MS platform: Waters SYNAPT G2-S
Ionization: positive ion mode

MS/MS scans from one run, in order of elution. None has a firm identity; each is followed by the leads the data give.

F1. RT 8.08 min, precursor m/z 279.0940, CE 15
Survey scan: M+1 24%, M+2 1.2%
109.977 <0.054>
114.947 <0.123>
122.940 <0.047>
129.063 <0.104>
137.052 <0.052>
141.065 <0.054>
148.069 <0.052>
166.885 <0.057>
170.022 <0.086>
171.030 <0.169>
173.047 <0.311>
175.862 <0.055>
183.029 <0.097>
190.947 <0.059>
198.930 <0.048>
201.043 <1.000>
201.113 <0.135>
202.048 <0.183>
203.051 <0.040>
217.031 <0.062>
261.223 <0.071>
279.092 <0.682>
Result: Composition C18H16OP+; not identified further. This scan alone may not settle the call. Some main peaks are unassigned, so the spectrum may be mixed.

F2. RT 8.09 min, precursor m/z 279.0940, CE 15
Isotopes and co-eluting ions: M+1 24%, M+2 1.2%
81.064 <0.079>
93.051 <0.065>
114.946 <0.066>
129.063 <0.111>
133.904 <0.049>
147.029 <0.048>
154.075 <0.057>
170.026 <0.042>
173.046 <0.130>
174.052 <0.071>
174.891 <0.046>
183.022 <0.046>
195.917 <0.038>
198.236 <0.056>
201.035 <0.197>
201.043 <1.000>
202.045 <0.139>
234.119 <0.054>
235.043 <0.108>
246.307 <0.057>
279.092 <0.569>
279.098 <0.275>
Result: Composition C18H16OP+; not identified further. Some main peaks are unassigned, so the spectrum may be mixed.

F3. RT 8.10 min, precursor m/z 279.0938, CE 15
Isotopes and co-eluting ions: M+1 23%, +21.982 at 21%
129.065 <0.041>
133.156 <0.041>
147.026 <0.036>
148.892 <0.060>
149.902 <0.033>
154.071 <0.044>
170.025 <0.039>
171.033 <0.039>
173.045 <0.265>
173.088 <0.054>
183.030 <0.080>
201.038 <0.274>
201.043 <1.000> = C12H10OP+ loss of C6H6
202.035 <0.086>
202.046 <0.133>
203.048 <0.051>
204.049 <0.035>
216.032 <0.043>
228.037 <0.052>
237.011 <0.044>
245.094 <0.054>
279.093 <0.655> = C18H16OP+ (precursor)
Result: C18H16OP+; most likely C18H15OP as [M+H]+. No structure assigned. Likely class: Benzene and substituted derivatives. This scan alone may not settle the call. (p = 0.93).
Possible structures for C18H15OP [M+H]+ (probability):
  Triphenylphosphine oxide, O=P(c1ccccc1)(c1ccccc1)c1ccccc1, p=0.10
  none of these, p=0.90

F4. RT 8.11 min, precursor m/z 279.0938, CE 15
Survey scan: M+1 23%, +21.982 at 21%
115.047 <0.070>
142.068 <0.044>
149.899 <0.047>
152.907 <0.029>
153.068 <0.040>
154.072 <0.086>
174.051 <0.051>
183.028 <0.046>
183.035 <0.081>
198.929 <0.065>
198.939 <0.068>
199.936 <0.027>
201.017 <0.041>
201.022 <0.093>
201.043 <1.000> = C12H10OP+ loss of C6H6
202.040 <0.035>
202.049 <0.098>
219.243 <0.037>
235.043 <0.043>
256.049 <0.061>
263.040 <0.035>
279.093 <0.847> = C18H16OP+ (precursor)
Result: [M+H]+ of C18H15OP; best candidate, uncertain: Triphenylphosphine oxide, O=P(c1ccccc1)(c1ccccc1)c1ccccc1. Likely class: Benzene and substituted derivatives. (p = 0.62).
Possible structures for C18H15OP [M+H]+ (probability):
  Triphenylphosphine oxide, O=P(c1ccccc1)(c1ccccc1)c1ccccc1, p=0.62
  none of these, p=0.38

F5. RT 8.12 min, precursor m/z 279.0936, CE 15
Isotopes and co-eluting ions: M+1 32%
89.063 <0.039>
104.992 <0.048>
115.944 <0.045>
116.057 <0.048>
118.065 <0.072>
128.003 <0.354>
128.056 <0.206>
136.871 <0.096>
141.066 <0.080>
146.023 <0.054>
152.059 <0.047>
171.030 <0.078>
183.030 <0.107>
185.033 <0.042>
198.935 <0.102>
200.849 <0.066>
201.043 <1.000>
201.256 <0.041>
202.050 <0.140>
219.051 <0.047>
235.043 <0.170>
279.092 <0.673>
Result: Composition C18H16OP+; not identified further. Some main peaks are unassigned, so the spectrum may be mixed.

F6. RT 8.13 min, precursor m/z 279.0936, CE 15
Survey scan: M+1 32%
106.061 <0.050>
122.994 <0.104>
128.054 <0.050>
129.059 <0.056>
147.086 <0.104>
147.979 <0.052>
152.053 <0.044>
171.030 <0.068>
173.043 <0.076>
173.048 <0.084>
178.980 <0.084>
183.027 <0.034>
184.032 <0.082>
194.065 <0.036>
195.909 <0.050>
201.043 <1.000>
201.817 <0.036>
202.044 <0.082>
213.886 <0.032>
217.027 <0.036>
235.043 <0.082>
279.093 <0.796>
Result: C18H15OP, seen as [M+H]+; assigned to Triphenylphosphine oxide, O=P(c1ccccc1)(c1ccccc1)c1ccccc1. Some main peaks are unassigned, so the spectrum may be mixed.

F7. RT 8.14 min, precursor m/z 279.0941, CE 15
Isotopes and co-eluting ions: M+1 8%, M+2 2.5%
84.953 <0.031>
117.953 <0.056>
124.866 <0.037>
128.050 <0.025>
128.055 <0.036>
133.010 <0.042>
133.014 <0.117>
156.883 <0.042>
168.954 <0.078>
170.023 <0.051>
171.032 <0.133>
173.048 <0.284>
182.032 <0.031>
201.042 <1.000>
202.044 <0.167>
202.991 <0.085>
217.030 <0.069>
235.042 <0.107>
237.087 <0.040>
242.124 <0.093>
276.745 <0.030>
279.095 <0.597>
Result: Composition C18H16OP+; not identified further. This scan alone may not settle the call. Some main peaks are unassigned, so the spectrum may be mixed.

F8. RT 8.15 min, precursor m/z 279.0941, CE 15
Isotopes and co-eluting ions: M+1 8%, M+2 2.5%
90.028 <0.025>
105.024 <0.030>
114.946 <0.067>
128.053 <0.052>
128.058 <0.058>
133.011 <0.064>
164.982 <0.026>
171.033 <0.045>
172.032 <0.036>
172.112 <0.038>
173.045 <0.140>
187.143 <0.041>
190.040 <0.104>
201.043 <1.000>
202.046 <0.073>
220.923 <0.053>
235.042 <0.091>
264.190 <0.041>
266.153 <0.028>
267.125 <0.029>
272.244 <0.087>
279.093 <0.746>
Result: [M+H]+ of C18H15OP; best candidate, uncertain: Triphenylphosphine oxide, O=P(c1ccccc1)(c1ccccc1)c1ccccc1. Some main peaks are unassigned, so the spectrum may be mixed.

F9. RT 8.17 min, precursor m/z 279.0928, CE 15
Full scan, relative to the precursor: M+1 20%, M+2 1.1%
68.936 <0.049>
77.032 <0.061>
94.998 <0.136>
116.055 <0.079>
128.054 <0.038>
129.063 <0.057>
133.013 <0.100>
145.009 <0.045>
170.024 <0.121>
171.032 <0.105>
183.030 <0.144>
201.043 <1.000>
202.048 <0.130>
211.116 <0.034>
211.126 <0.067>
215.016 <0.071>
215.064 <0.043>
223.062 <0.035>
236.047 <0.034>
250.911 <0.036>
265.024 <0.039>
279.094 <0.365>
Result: Composition C18H16OP+; not identified further. Some main peaks are unassigned, so the spectrum may be mixed.

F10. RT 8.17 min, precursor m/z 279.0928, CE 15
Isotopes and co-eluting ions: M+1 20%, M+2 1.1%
72.930 <0.054>
105.028 <0.086>
132.896 <0.035>
152.059 <0.047>
154.068 <0.040>
155.980 <0.044>
156.886 <0.041>
171.033 <0.079>
173.043 <0.059>
173.048 <0.030>
174.010 <0.036>
174.055 <0.059>
179.004 <0.046>
183.032 <0.151>
198.105 <0.039>
201.043 <0.620> = C12H10OP+ loss of C6H6
202.044 <0.097>
217.035 <0.091>
227.257 <0.036>
235.048 <0.041>
263.297 <0.054>
279.094 <1.000> = C18H16OP+ (precursor)
Result: [M+H]+ of C18H15OP; best candidate, uncertain: Triphenylphosphine oxide, O=P(c1ccccc1)(c1ccccc1)c1ccccc1. Likely class: Benzene and substituted derivatives. (p = 0.62).
Possible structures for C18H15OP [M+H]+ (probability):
  Triphenylphosphine oxide, O=P(c1ccccc1)(c1ccccc1)c1ccccc1, p=0.62
  none of these, p=0.38

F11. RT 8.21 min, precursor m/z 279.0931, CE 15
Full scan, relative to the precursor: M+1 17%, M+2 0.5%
77.032 <0.055>
96.933 <0.029>
115.050 <0.067>
115.878 <0.031>
122.993 <0.119>
127.051 <0.037>
152.056 <0.035>
154.072 <0.066>
159.110 <0.035>
166.857 <0.025>
171.030 <0.089>
173.046 <0.061>
179.868 <0.026>
182.091 <0.033>
183.036 <0.048>
183.060 <0.031>
191.069 <0.024>
201.043 <1.000> = C12H10OP+ loss of C6H6
202.045 <0.053>
210.124 <0.063>
269.126 <0.096>
279.096 <0.385>
Result: [M+H]+ of C18H15OP; best candidate, uncertain: Triphenylphosphine oxide, O=P(c1ccccc1)(c1ccccc1)c1ccccc1. Likely class: Benzene and substituted derivatives. (p = 0.62).
Possible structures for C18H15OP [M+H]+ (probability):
  Triphenylphosphine oxide, O=P(c1ccccc1)(c1ccccc1)c1ccccc1, p=0.62
  none of these, p=0.38

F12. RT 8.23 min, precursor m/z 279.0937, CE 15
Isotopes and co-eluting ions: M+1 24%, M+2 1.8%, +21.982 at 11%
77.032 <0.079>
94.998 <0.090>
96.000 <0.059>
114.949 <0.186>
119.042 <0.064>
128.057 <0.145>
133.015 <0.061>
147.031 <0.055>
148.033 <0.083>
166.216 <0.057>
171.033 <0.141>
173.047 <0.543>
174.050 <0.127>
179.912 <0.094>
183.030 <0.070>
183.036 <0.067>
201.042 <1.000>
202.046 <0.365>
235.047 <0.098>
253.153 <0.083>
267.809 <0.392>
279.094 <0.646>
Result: C18H15OP, seen as [M+H]+; assigned to Triphenylphosphine oxide, O=P(c1ccccc1)(c1ccccc1)c1ccccc1. Some main peaks are unassigned, so the spectrum may be mixed.

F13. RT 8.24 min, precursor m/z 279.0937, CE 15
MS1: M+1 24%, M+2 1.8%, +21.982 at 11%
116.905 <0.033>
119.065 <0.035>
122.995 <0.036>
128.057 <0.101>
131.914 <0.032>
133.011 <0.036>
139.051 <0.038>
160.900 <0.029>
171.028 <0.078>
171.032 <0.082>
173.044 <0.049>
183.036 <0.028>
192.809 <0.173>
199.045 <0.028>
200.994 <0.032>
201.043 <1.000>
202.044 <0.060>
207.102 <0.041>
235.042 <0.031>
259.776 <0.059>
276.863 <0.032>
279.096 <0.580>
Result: [M+H]+ of C18H15OP, probably Triphenylphosphine oxide, O=P(c1ccccc1)(c1ccccc1)c1ccccc1. Some main peaks are unassigned, so the spectrum may be mixed.

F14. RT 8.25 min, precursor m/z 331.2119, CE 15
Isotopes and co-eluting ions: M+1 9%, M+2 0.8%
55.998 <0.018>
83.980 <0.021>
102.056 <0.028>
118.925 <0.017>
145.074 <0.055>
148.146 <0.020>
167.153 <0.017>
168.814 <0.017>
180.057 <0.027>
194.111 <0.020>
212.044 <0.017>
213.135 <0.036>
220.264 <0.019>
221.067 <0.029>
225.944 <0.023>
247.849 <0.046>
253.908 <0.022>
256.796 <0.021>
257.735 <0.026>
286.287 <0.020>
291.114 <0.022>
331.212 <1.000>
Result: Unknown.

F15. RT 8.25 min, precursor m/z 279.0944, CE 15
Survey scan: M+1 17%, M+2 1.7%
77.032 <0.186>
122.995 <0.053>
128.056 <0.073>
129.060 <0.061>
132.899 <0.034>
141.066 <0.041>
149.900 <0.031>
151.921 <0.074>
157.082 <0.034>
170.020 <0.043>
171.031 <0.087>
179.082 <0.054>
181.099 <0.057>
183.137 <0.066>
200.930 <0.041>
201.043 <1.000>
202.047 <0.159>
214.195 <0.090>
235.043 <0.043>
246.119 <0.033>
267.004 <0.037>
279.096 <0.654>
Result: Tentative composition C18H16OP+. Some main peaks are unassigned, so the spectrum may be mixed.

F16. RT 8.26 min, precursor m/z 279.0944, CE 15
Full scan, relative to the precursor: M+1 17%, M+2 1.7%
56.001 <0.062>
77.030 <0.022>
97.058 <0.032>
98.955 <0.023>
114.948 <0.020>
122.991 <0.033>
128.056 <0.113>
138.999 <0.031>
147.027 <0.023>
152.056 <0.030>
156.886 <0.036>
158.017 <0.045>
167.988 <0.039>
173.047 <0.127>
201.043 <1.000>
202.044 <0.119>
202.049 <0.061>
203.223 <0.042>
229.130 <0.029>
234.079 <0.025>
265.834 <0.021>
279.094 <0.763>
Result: Composition C18H16OP+; not identified further. This scan alone may not settle the call. Some main peaks are unassigned, so the spectrum may be mixed.

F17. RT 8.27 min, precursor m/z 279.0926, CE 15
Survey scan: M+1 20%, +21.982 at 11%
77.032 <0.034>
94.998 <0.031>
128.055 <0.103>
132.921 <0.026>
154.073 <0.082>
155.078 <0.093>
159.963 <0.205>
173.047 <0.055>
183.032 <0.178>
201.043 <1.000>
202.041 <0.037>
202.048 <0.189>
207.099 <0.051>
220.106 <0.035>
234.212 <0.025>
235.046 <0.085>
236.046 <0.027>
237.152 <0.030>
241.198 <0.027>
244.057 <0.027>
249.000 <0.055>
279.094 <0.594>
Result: Composition C18H16OP+; not identified further. This scan alone may not settle the call. Some main peaks are unassigned, so the spectrum may be mixed.

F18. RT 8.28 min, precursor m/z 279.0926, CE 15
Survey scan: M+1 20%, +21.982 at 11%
68.984 <0.044>
99.037 <0.035>
114.948 <0.056>
133.013 <0.050>
141.064 <0.064>
152.059 <0.029>
154.070 <0.081>
162.077 <0.030>
173.048 <0.148>
174.048 <0.037>
174.053 <0.041>
183.030 <0.100>
197.129 <0.042>
201.043 <1.000> = C12H10OP+ loss of C6H6
201.999 <0.033>
202.045 <0.135>
213.887 <0.053>
233.117 <0.043>
235.043 <0.054>
267.050 <0.047>
273.815 <0.035>
279.091 <0.657> = C18H16OP+ (precursor)
Result: [M+H]+ of C18H15OP; best candidate, uncertain: Triphenylphosphine oxide, O=P(c1ccccc1)(c1ccccc1)c1ccccc1. Likely class: Benzene and substituted derivatives. This scan alone may not settle the call. (p = 0.58).
Possible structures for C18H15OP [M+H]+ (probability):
  Triphenylphosphine oxide, O=P(c1ccccc1)(c1ccccc1)c1ccccc1, p=0.58
  none of these, p=0.42

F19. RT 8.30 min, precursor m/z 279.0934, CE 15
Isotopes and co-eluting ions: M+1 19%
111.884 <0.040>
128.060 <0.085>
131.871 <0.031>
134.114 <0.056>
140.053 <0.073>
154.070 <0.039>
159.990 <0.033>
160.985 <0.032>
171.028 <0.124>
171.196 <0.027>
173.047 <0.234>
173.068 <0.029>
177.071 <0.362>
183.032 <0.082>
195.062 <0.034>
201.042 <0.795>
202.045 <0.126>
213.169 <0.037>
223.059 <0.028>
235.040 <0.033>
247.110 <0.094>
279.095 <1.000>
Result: [M+H]+ of C18H15OP; best candidate, uncertain: Triphenylphosphine oxide, O=P(c1ccccc1)(c1ccccc1)c1ccccc1.

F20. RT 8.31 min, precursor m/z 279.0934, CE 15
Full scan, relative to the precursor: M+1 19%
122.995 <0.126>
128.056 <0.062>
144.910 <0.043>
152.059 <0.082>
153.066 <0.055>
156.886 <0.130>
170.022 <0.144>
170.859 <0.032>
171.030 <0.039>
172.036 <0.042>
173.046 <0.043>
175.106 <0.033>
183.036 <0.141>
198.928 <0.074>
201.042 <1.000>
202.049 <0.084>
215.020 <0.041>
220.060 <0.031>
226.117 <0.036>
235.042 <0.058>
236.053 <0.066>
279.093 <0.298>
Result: Composition C18H16OP+; not identified further. Some main peaks are unassigned, so the spectrum may be mixed.

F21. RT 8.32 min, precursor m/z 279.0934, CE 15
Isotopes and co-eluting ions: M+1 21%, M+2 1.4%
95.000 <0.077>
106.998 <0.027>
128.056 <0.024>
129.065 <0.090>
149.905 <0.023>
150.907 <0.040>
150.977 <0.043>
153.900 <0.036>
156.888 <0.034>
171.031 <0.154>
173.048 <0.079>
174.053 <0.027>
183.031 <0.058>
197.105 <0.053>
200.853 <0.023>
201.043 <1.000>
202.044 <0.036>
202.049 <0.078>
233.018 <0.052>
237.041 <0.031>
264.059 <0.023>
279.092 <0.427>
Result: Composition C18H16OP+; not identified further. This scan alone may not settle the call. Some main peaks are unassigned, so the spectrum may be mixed.

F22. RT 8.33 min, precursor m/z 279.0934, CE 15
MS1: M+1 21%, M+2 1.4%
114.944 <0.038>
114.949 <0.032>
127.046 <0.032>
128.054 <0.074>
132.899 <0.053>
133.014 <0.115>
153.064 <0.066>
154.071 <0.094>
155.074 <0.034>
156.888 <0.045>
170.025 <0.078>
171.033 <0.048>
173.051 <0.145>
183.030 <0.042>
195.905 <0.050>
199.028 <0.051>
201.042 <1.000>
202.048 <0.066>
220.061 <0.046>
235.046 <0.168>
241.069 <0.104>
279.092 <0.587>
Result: [M+H]+ of C18H15OP; best candidate, uncertain: Triphenylphosphine oxide, O=P(c1ccccc1)(c1ccccc1)c1ccccc1. Some main peaks are unassigned, so the spectrum may be mixed.
